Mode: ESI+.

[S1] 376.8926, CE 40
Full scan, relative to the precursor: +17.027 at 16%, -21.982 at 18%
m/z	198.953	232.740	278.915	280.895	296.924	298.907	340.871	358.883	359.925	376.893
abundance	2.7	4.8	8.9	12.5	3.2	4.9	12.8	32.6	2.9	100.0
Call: Reads as inorganic or metal-containing ion. Estimated probability 0.80. Elutes at 12.4 min.

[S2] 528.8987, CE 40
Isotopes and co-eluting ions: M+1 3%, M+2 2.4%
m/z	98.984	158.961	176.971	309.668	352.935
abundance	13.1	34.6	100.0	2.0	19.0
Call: Reads as inorganic or metal-containing ion. Estimated probability 0.80. Elutes at 12.4 min.

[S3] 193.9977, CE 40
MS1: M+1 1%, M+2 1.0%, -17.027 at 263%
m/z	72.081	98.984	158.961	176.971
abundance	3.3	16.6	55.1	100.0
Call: Likely Medronic acid, O=P(O)(O)CP(=O)(O)O (CH6O6P2, [M+NH4]+). Estimated probability 0.80. Elutes at 12.4 min.
Possible structures for CH6O6P2 [M+NH4]+ (probability): Medronic acid, O=P(O)(O)CP(=O)(O)O (0.80) | not listed (0.20)
Annotated peaks: 176.971 CH7O6P2+ loss of NH3 | 158.961 CH5O5P2+ loss of H2O + NH3

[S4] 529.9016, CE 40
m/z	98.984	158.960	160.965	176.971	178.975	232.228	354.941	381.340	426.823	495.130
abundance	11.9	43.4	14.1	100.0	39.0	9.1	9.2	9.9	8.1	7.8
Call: Reads as inorganic or metal-containing ion. Estimated probability 0.80. Elutes at 12.4 min.

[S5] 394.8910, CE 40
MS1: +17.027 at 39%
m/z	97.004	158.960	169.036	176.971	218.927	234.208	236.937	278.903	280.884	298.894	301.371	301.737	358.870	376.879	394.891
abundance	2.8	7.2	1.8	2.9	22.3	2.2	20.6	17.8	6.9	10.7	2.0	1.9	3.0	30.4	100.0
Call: Reads as inorganic or metal-containing ion. Estimated probability 0.80. Elutes at 12.4 min.

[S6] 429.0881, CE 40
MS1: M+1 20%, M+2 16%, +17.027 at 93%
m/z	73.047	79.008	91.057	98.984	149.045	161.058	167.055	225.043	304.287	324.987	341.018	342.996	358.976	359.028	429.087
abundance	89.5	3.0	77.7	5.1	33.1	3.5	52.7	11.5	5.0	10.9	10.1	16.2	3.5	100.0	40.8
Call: Reads as siloxane background ion. Estimated probability 0.95. Elutes at 12.4 min.

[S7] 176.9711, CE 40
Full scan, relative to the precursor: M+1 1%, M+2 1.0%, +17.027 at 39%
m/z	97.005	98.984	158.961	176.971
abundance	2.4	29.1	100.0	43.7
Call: [M+H]+ of CH6O6P2; best candidate, uncertain: Medronic acid, O=P(O)(O)CP(=O)(O)O. Estimated probability 0.51. Elutes at 12.4 min.
Possible structures for CH6O6P2 [M+H]+ (probability): Medronic acid, O=P(O)(O)CP(=O)(O)O (0.51) | not listed (0.49)
Annotated peaks: 176.971 CH7O6P2+ (precursor) | 158.961 CH5O5P2+ loss of H2O

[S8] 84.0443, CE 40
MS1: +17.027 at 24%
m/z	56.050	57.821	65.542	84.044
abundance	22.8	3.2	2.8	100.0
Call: Ion C4H6NO+, likely [M+H]+ of C4H5NO; structure open. This scan alone may not settle the call. Estimated probability 0.75. Elutes at 12.4 min.
Annotated peaks: 84.044 C4H6NO+ (precursor) | 56.050 C3H6N+ loss of CO

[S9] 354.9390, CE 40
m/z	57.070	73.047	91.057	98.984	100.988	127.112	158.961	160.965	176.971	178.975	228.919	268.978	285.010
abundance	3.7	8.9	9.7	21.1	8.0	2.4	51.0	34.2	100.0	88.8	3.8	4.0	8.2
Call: Reads as inorganic or metal-containing ion. Estimated probability 0.80. Elutes at 12.4 min.

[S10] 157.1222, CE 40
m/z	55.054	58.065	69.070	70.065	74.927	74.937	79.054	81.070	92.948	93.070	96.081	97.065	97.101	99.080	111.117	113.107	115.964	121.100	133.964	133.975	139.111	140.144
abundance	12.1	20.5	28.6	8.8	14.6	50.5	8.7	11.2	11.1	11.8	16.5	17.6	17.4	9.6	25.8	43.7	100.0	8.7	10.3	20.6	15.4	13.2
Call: Ion C9H17O2+, likely [M+H]+ of C9H16O2; structure open. Much of the strong signal is not assigned to this ion. The spectrum may be mixed. Elutes at 12.4 min.

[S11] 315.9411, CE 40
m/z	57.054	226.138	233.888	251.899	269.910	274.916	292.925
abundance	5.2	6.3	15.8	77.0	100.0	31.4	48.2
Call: Reads as inorganic or metal-containing ion. Estimated probability 0.80. Elutes at 12.4 min.

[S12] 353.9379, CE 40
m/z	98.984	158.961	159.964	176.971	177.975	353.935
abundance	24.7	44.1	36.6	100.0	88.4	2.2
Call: Reads as inorganic or metal-containing ion. Estimated probability 0.80. Elutes at 12.4 min.

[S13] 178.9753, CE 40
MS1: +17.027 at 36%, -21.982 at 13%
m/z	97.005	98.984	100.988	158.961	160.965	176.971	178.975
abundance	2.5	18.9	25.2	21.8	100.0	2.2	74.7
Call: Reads as inorganic or metal-containing ion. Estimated probability 0.80. Elutes at 12.4 min.

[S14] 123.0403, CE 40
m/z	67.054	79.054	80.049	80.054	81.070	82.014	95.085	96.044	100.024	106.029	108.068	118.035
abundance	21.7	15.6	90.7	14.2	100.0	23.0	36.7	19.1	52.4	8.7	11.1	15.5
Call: Low-mass fragments fit 67.054 C5H7+. The spectrum may be mixed. Elutes at 12.4 min.

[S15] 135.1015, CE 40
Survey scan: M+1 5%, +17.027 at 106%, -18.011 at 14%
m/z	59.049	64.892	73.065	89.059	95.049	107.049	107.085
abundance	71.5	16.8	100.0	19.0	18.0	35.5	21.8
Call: [M+H]+ of C6H14O3; a weak lead is 2-(2-Ethoxyethoxy)ethanol, CCOCCOCCO or something close to it. Likely class: Organooxygen compounds. Estimated probability 0.52. Elutes at 12.3 min.
Possible structures for C6H14O3 [M+H]+ (probability): 2-(2-Ethoxyethoxy)ethanol, CCOCCOCCO (0.43) | not listed (0.57)
Annotated peaks: 89.059 C4H9O2+ loss of C2H6O | 73.065 C4H9O+ loss of C2H6O2 | 59.049 C3H7O+ loss of C3H8O2

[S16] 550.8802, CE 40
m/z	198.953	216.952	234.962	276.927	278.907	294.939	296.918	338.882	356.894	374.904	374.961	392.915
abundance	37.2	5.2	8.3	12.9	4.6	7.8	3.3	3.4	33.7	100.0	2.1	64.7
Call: Reads as inorganic or metal-containing ion. Estimated probability 0.80. The spectrum may be mixed. Elutes at 12.4 min.

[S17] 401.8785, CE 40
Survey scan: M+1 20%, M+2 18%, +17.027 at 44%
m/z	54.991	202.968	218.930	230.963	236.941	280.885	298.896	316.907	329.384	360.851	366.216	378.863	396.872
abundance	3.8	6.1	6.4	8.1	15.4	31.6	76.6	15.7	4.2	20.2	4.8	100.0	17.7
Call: Reads as inorganic or metal-containing ion. Estimated probability 0.65. Elutes at 12.4 min.

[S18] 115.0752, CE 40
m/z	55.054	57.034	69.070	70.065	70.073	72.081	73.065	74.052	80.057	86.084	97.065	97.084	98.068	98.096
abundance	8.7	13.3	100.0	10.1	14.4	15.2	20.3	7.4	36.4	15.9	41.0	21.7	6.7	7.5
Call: Precursor loses H2O to 97.065, CH2O2 to 69.070. Low-mass fragments fit 97.065 C6H9O+, 73.065 C4H9O+, 70.065 C4H8N+, 69.070 C5H9+, 57.034 C3H5O+, 55.054 C4H7+. The spectrum may be mixed. Elutes at 12.4 min.

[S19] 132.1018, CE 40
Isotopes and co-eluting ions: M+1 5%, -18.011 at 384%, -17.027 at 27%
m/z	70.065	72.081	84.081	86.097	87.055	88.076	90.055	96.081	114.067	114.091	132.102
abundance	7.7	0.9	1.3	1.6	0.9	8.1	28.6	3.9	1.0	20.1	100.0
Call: [M+H]+ of C6H13NO2; a weak lead is 4-(2-Hydroxyethyl)morpholine, OCCN1CCOCC1 or something close to it. Estimated probability 0.52. Elutes at 12.4 min.
Possible structures for C6H13NO2 [M+H]+ (probability): 4-(2-Hydroxyethyl)morpholine, OCCN1CCOCC1 (0.52) | not listed (0.48)
Annotated peaks: 132.102 C6H14NO2+ (precursor) | 114.091 C6H12NO+ loss of H2O | 96.081 C6H10N+ loss of 2 H2O | 90.055 C3H8NO2+ loss of C3H6 | 88.076 C4H10NO+ loss of C2H4O | 86.097 C5H12N+ loss of CH2O2 | 84.081 C5H10N+ loss of CH4O2 | 70.065 C4H8N+ loss of C2H6O2

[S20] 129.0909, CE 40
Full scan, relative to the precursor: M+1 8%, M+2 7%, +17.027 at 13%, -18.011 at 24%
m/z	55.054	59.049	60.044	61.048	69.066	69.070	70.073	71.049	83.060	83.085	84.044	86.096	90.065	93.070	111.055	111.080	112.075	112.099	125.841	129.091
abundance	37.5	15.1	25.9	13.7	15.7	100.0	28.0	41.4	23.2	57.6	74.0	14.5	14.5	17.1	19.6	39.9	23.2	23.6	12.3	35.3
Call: Precursor loses H2O to 111.080, 2 H2O to 93.070, CH2O2 to 83.085, C2H4O2 to 69.070. Low-mass fragments fit 111.080 C7H11O+, 84.044 C4H6NO+, 83.085 C6H11+, 83.060 C4H7N2+, 71.049 C4H7O+, 69.070 C5H9+, 60.044 C2H6NO+, 59.049 C3H7O+, 55.054 C4H7+. Commonly read as 84.044 (glutamate or glutamine fragment), though other structures fit. Elutes at 12.3 min.

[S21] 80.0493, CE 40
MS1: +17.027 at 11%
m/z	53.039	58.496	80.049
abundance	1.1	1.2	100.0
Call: The ion is C5H6N+. This scan alone may not settle the call. Elutes at 12.4 min.

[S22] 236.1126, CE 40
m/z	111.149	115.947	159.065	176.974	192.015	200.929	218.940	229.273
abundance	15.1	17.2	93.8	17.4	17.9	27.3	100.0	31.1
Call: The ion is C9H18NO6+. Much of the strong signal is not assigned to this ion. Elutes at 12.4 min.

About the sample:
Mass spectrometer: Thermo Q Exactive HF-X Orbitrap
Run type: pooled QC
Method: data-dependent MS/MS, positive mode
Sample metadata: material: Brain; chromatography: HILIC; SeQuant ZIC- pHILIC (150 x 2.1mm,5um)
Title: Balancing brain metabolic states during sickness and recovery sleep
